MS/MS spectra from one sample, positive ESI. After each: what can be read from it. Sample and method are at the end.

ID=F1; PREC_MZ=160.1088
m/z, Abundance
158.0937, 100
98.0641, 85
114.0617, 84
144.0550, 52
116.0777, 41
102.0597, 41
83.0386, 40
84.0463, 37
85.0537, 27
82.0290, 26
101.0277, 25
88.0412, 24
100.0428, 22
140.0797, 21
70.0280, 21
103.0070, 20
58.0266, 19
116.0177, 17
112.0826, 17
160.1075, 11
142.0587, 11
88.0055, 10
Formula: undetermined. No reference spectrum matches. RT = 17 s

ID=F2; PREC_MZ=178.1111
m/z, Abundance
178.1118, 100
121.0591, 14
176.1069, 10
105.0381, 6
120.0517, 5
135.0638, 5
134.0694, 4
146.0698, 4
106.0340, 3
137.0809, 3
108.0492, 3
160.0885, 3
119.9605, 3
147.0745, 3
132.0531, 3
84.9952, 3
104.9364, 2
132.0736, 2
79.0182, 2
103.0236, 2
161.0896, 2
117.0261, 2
Formula: undetermined. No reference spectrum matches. RT = 20 s

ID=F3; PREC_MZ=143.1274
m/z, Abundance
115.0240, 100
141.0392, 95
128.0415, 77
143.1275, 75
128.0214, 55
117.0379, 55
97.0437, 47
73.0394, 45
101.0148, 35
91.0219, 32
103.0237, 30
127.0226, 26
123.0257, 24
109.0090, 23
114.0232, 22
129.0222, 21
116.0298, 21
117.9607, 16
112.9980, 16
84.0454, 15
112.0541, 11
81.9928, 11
Formula: undetermined. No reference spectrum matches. RT = 21 s

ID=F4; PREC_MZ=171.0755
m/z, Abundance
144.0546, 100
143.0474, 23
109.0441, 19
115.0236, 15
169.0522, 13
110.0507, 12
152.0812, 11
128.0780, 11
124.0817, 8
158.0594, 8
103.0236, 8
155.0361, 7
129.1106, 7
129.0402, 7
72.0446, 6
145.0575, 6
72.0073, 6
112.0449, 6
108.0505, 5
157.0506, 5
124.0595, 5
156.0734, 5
Low-mass fragments fit 72.0446 C3H6NO+. Formula: undetermined. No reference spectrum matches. RT = 22 s

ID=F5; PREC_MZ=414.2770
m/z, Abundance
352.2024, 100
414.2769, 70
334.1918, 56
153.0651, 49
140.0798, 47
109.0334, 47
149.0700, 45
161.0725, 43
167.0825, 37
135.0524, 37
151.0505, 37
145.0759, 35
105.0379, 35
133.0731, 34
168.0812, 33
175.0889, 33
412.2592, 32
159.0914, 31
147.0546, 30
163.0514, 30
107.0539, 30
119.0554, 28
Low-mass fragments fit 168.0812 C12H10N+, 145.0759 C9H9N2+. Formula: undetermined. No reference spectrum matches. RT = 35 s

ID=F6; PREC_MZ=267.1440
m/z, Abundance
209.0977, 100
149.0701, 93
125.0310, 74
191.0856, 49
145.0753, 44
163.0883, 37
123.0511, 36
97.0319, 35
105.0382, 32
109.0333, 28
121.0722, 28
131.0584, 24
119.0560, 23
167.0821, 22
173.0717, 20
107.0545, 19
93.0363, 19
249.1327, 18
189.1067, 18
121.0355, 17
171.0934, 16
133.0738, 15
Losses from the precursor: H2O to 249.1327. Formula: undetermined. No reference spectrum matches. RT = 40 s

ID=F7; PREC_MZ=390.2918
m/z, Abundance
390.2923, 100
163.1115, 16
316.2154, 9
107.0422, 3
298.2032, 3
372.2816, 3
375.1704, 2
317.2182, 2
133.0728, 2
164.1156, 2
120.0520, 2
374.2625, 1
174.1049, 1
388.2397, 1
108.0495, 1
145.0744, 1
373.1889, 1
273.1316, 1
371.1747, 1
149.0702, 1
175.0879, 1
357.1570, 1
Losses from the precursor: H2O to 372.2816. Low-mass fragments fit 163.1115 C11H15O+. Formula: undetermined. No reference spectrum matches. RT = 46 s

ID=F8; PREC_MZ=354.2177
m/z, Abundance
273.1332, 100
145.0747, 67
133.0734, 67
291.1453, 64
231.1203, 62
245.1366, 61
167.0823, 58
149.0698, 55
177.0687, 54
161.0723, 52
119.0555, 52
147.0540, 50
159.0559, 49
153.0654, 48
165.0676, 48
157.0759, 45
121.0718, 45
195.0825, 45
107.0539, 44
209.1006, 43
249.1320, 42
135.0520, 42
Formula: undetermined. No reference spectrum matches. RT = 48 s

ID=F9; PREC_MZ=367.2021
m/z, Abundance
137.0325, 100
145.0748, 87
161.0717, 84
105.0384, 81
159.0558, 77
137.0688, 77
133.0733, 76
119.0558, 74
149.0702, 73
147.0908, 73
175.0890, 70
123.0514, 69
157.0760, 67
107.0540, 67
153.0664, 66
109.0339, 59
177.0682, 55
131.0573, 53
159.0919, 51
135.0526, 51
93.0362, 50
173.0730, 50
C22H27N2O3+; most likely C22H26N2O3 as [M+H]+. No structure assigned. Some main peaks are unassigned, so the spectrum may be mixed. RT = 54 s

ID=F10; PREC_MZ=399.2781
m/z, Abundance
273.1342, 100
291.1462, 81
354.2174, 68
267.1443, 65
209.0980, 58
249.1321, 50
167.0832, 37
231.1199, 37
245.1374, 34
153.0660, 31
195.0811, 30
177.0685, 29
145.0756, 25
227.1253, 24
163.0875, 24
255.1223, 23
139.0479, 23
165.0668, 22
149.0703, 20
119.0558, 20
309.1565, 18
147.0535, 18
Low-mass fragments fit 153.0660 C7H9N2O2+, 145.0756 C9H9N2+. Formula: undetermined. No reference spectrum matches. RT = 56 s

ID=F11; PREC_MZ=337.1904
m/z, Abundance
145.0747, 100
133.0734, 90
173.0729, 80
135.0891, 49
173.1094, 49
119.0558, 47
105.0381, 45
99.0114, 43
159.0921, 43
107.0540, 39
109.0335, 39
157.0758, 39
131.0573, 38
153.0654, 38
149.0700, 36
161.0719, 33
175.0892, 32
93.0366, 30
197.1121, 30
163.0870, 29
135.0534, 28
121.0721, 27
Formula: undetermined. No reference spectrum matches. RT = 64 s

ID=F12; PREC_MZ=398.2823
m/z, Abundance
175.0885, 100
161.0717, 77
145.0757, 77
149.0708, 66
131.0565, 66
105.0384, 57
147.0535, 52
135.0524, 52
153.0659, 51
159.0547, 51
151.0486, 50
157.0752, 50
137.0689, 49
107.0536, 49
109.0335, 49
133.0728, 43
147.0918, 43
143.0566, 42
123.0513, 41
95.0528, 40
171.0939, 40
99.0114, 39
Low-mass fragments fit 153.0659 C7H9N2O2+, 145.0757 C9H9N2+. Formula: undetermined. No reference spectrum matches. RT = 67 s

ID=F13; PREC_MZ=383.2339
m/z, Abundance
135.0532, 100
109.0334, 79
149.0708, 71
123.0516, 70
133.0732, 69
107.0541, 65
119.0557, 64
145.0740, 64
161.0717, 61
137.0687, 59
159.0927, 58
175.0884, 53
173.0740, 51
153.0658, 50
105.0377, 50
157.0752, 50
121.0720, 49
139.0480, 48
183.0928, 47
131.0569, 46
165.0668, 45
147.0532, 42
Ion formula probably C23H31N2O3+. Some main peaks are unassigned, so the spectrum may be mixed. RT = 71 s

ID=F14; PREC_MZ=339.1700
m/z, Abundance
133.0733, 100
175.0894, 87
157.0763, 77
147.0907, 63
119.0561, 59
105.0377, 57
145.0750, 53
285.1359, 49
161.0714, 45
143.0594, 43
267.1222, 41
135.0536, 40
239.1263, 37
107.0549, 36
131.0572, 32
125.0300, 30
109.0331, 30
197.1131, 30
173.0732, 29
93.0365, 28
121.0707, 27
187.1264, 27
C20H23N2O3+; most likely C20H22N2O3 as [M+H]+. No structure assigned. Some main peaks are unassigned, so the spectrum may be mixed. RT = 75 s

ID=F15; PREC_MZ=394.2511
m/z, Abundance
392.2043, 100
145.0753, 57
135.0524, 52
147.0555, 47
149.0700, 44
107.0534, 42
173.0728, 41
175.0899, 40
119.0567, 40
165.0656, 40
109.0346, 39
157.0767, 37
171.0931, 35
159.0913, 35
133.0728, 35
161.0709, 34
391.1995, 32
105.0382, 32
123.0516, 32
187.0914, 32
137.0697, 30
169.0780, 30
Formula: undetermined. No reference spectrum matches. RT = 77 s

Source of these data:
Sample origin: Sarcophyton trocheliophorum
Acquired on: maXis
Study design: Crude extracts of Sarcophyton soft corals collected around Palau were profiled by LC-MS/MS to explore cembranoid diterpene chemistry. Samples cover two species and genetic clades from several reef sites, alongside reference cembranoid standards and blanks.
This injection: material: soft coral crude extract; latitude and longitude as deposited: 7.31 N, 134.52 E; setting: KB Channel; method: C18 reverse phase, ESI positive, maXis; extract: dichloromethane-methanol (1:1)
Study: Sarcophyton coral samples from Palau
Repository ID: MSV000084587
